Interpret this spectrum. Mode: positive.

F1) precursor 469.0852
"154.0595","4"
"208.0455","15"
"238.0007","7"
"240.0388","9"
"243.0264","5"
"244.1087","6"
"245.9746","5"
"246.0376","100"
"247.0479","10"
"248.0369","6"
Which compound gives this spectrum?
Candidate ion formulas, none certain: C20H18N2NaO10+ (89% of fragment height). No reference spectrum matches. RT = 0.6 min

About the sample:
Organism or sample type: Homo sapiens
MS platform: maXis
Study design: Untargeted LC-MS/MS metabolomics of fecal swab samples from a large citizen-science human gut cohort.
Clinical group: unhealthy (not otherwise specified)
Material: feces
Extract: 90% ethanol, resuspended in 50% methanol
Study: AmericanGut3K dataset
Accession: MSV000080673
